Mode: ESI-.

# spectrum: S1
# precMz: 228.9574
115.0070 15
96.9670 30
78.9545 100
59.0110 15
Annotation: Reads as inorganic or metal-containing ion.

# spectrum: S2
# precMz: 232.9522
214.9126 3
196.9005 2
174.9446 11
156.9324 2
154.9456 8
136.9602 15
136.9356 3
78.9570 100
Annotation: Reads as inorganic or metal-containing ion.

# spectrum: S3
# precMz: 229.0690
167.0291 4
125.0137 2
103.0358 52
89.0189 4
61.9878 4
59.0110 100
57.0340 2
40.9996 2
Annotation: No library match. No formula scored well.

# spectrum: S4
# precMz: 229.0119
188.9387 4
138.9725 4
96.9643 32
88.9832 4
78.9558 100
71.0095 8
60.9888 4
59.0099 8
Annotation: Tentative composition C5H10O8P-. The call may need more than this one scan. Some main peaks are unassigned, so the spectrum may be mixed.

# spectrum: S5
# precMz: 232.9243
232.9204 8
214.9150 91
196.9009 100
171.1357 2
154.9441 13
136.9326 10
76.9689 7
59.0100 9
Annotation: Reads as inorganic or metal-containing ion.

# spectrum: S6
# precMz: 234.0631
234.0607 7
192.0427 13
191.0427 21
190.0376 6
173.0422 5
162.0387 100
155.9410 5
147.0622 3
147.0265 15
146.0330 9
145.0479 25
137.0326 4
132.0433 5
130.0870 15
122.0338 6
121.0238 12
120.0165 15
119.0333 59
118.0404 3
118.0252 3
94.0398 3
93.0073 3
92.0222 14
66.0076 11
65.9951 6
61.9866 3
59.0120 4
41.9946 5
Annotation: Ion C9H8N5O3-, likely [M-H]- of C9H9N5O3; structure open.

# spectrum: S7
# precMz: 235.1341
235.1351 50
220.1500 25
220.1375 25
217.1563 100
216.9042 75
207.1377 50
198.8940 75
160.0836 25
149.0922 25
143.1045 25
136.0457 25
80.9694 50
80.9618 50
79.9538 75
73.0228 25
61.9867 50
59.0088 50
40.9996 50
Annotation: Tentative composition C14H19O3-. Some main peaks are unassigned, so the spectrum may be mixed.

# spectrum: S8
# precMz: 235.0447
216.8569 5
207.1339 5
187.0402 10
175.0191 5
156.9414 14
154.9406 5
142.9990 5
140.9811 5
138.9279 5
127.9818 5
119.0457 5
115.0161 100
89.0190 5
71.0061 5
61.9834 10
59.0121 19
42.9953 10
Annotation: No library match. Ranked ion formulas (unconfirmed): C12H11O3S- (44% of fragment height). Precursor loses C6H8O6 to 59.0121. Small ions: 59.0121 C2H3O2-.

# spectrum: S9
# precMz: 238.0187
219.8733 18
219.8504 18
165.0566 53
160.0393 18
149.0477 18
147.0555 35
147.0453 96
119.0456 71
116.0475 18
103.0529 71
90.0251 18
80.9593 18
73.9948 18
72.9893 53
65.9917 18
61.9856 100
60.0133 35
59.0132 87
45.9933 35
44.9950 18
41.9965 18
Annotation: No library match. No formula scored well. Precursor loses C6H8O6 to 61.9856. Small ions: 59.0132 C2H3O2-.

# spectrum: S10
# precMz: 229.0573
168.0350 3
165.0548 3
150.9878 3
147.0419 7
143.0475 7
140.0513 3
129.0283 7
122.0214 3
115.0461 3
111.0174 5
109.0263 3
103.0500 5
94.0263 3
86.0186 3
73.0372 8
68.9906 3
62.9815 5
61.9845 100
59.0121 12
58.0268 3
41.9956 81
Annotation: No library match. No formula scored well. Small ions: 111.0174 C4H3N2O2-, 59.0121 C2H3O2-.

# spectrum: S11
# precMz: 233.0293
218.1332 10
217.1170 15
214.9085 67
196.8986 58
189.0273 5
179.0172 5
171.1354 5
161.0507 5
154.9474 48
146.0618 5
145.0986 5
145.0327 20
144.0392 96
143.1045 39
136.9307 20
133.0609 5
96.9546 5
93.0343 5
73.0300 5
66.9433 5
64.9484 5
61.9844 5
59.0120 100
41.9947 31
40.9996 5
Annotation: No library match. No formula scored well. Small ions: 93.0343 C6H5O-, 59.0120 C2H3O2-.

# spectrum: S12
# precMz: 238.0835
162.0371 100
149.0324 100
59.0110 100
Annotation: Tentative composition C10H12N3O4-.

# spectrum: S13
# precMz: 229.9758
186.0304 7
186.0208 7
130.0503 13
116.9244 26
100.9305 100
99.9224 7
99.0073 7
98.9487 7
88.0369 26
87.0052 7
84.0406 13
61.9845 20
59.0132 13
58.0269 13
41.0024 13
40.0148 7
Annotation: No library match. No formula scored well. Precursor loses C5H7NO3 to 100.9305. Small ions: 99.0073 C4H3O3-, 41.0024 C2HO-.

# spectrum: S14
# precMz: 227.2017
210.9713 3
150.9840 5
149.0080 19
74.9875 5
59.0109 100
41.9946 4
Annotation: Ion C14H27O2-, likely [M-H]- of C14H28O2; structure open. Some main peaks are unassigned, so the spectrum may be mixed.

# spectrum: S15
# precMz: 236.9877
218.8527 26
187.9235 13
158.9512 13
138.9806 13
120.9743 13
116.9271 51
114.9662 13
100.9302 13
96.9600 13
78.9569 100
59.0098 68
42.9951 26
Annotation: Reads as inorganic or metal-containing ion.

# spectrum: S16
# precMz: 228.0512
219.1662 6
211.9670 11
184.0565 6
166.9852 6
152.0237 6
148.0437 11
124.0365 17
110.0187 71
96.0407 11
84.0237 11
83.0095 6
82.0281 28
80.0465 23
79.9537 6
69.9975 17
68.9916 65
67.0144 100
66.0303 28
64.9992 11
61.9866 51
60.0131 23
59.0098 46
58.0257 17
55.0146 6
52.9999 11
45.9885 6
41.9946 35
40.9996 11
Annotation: Tentative composition C9H10NO6-. Some main peaks are unassigned, so the spectrum may be mixed.

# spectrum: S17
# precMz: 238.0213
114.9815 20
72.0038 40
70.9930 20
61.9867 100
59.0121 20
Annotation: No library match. Ranked ion formulas (unconfirmed): C7H12NO4S2- (70% of fragment height). Small ions: 59.0121 C2H3O2-.

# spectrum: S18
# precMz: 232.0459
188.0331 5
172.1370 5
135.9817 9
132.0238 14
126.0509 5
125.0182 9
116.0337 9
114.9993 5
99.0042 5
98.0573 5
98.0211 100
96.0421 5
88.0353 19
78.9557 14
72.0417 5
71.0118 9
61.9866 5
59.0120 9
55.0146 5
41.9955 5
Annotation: Assigned ions: 116.0337 C4H6NO3-, 71.0118 C3H3O2-, 59.0120 C2H3O2-. Tentative composition C8H10NO7-.

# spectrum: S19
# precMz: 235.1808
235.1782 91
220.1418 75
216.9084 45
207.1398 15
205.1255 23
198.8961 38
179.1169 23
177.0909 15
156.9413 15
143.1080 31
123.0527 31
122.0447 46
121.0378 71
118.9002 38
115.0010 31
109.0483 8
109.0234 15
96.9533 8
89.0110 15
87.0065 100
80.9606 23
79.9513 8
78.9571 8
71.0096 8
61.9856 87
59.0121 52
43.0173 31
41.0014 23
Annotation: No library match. No formula scored well. Precursor loses C4H8 to 179.1169. Small ions: 43.0173 C2H3O-, 41.0014 C2HO-.
